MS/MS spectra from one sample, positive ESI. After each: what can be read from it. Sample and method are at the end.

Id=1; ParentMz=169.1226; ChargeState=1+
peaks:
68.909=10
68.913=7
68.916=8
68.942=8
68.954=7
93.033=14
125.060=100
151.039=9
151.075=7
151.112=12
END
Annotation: Tentative composition C10H17O2+. It comes off at 2.6 min.
Assigned peaks: 125.060 C7H9O2+ (loss of C3H8) | 151.112 C10H15O+ (loss of H2O)

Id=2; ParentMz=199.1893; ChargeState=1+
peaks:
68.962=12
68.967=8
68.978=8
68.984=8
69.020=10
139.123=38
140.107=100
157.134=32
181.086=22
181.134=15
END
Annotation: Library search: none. No confident formula. It comes off at 4.2 min.

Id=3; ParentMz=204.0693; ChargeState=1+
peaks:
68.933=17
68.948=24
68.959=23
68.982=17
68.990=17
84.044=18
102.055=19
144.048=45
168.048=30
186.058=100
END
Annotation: Tentative composition C8H14NO3S+. This scan alone may not settle the call. Much of the strong signal is not assigned to this ion. It comes off at 4.2 min.

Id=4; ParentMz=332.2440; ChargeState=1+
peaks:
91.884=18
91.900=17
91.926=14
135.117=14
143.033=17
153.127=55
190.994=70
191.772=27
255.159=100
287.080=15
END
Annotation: Tentative composition C17H34NO5+. This scan alone may not settle the call. Much of the strong signal is not assigned to this ion. It comes off at 5.9 min.

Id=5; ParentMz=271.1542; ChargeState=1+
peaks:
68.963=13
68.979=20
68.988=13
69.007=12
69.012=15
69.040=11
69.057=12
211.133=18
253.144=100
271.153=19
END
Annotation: Ion formula C14H23O5+; adduct and structure open. Another ion of the same compound would help confirm this. Much of the strong signal is not assigned to this ion. It comes off at 6.4 min.

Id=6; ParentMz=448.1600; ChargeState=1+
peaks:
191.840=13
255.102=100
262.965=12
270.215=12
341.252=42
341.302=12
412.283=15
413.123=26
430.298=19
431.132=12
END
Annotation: C22H26NO9+; most likely C22H22O9 as [M+NH4]+. No structure assigned. Much of the strong signal is not assigned to this ion. It comes off at 7.8 min.

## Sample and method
Mass spectrometer: LTQ Orbitrap
This injection: method: positive ionization, DDA, LTQ Orbitrap; run type: pooled QC
Title: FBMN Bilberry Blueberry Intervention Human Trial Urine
